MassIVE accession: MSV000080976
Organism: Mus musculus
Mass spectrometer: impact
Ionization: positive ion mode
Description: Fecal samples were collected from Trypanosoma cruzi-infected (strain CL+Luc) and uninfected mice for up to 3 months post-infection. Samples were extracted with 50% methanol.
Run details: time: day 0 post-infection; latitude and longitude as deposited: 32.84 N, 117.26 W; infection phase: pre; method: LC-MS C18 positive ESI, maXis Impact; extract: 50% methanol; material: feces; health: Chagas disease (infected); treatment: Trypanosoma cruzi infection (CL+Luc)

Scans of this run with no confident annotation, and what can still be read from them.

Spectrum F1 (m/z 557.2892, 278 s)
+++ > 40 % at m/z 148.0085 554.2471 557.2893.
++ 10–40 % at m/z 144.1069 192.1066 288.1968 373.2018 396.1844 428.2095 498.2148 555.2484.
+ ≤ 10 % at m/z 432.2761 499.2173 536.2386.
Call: Tentative composition C25H46N2NaO8S+. Another ion of the same compound would help confirm this. (p = 0.64).
Assigned peaks: 557.2893 = C25H46N2NaO8S+ precursor | 498.2148 = C22H37NNaO8S+ | 396.1844 = C18H31NNaO5S+ | 192.1066 = C8H18NO2S+ | 148.0085 = C5H5N2NaS+•

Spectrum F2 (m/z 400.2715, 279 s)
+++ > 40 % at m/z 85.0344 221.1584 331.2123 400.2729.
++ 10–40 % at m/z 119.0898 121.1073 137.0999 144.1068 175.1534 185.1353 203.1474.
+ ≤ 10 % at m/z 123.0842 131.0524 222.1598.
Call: Ion formula C21H38NO6+; adduct and structure open. Much of the strong signal is not assigned to this ion.

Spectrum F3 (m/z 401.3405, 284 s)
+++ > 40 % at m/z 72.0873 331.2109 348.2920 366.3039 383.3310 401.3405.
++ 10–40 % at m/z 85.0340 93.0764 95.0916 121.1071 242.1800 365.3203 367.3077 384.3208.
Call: Ion C22H45N2O4+, likely [M+H]+ of C22H44N2O4; structure open. Much of the strong signal is not assigned to this ion.

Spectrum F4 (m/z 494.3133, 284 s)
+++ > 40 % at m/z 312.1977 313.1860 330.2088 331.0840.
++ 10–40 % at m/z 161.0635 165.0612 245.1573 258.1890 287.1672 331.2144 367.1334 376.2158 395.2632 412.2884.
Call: Tentative composition C27H44NO7+. This spectrum alone may not be enough to confirm it.

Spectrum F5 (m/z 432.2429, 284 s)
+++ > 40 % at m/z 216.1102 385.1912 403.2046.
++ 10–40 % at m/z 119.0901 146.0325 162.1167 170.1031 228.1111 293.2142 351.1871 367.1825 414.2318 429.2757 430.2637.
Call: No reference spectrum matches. No confident formula. Losses from the precursor: H2O to 414.2318.

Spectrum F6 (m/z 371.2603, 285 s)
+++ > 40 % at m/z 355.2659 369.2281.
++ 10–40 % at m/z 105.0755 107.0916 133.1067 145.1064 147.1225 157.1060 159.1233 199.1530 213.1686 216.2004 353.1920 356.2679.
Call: Ion formula C24H35O3+; adduct and structure open.

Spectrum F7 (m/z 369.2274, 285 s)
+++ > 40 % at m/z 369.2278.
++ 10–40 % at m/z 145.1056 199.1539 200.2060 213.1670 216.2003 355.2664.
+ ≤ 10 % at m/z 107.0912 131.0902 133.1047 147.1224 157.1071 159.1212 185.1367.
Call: Ion formula C18H34NaO6+; adduct and structure open. Another ion of the same compound would help confirm this.

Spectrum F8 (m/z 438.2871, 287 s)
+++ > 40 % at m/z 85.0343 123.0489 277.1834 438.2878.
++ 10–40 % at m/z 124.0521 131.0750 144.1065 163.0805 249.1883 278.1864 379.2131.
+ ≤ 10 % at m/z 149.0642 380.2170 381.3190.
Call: Tentative composition C24H40NO6+. A better scan would help confirm this.

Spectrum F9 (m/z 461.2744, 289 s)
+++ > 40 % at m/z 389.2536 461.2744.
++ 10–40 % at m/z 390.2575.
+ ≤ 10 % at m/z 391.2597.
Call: Ion C21H42NaO9+, likely [M+Na]+ of C21H42O9; structure open. (p = 0.78).
Ranked candidates for C21H42O9 [M+Na]+: 24% CC(O)COC(C)COC(C)COC(C)COC(C)COC(C)COCCC(=O)O | 11% CC(O)COC(C)COC(C)COC(C)COC(C)COC(C)COC(C)C(=O)O (in silico) | 65% not listed

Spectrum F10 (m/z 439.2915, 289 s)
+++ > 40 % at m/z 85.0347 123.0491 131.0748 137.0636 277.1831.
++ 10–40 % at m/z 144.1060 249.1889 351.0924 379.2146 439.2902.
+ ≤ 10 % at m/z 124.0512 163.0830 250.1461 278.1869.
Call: Tentative composition C21H43O9+. Another ion of the same compound would help confirm this. Much of the strong signal is not assigned to this ion.

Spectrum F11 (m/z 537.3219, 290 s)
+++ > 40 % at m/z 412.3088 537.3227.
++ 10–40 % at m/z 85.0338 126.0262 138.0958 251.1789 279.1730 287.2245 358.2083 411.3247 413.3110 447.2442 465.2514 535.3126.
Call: Ion C25H49N2O8S+, likely [M+H]+ of C25H48N2O8S; structure open. Likely class: Fatty Acyls. A better scan would help confirm this. (p = 0.87).
Ranked candidates for C25H48N2O8S [M+H]+: 18% C[N+](C)(C)CC(CC(=O)[O-])OC(=O)CCCCCCCCCCCCCCC(=O)NCCS(=O)(=O)O (in silico) | 82% not listed
Assigned peaks: 537.3227 = C25H49N2O8S+ precursor | 465.2514 = C22H41O8S+ | 447.2442 = C22H39O7S+ | 412.3088 = C23H42NO5+ | 411.3247 = C23H43N2O4+ | 358.2083 = C18H32NO4S+ | 287.2245 = C16H31O4+ | 279.1730 = C15H23N2O3+ | 251.1789 = C11H27N2O2S+ | 126.0262 = C5H6N2S+•

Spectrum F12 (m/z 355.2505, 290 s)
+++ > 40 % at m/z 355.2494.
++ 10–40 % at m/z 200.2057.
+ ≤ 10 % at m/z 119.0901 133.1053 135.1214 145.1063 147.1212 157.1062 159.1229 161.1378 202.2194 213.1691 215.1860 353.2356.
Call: Tentative composition C20H35O5+.

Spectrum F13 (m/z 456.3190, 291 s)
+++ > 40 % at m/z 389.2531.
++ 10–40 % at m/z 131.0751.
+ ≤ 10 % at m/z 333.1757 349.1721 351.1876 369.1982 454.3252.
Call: Ion C21H46NO9+, likely [M+NH4]+ of C21H42O9; structure open. A better scan would help confirm this. (p = 0.73).
Assigned peaks: 389.2531 = C20H37O7+

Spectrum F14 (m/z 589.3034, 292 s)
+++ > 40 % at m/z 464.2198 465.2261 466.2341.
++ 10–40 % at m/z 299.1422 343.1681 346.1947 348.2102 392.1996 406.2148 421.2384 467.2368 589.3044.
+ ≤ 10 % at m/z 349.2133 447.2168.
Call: Ion C33H41N4O6+, likely [M+H]+ of C33H40N4O6; structure open. Likely class: Tetrapyrroles and derivatives. (p = 0.87).
Ranked candidates for C33H40N4O6 [M+H]+: 13% CC=C1C(=CC2=NC(=Cc3[nH]c(CC4NC(=O)C(CC)=C4C)c(C)c3CCC(=O)O)C(CCC(=O)O)=C2C)NC(=O)C1C (in silico) | 87% not listed
Assigned peaks: 589.3044 = C33H41N4O6+ precursor | 466.2341 = C26H32N3O5+ | 465.2261 = C26H31N3O5+• | 464.2198 = C26H30N3O5+ | 447.2168 = C28H31O5+ | 406.2148 = C24H28N3O3+ | 392.1996 = C23H26N3O3+ | 348.2102 = C22H26N3O+ | 346.1947 = C22H24N3O+ | 343.1681 = C19H23N2O4+ | 299.1422 = C17H19N2O3+

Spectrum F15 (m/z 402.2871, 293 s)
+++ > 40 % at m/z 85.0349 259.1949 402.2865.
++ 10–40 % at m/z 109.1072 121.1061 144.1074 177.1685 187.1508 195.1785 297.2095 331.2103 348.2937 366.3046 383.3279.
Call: Tentative composition C21H40NO6+. A better scan would help confirm this. Much of the strong signal is not assigned to this ion.
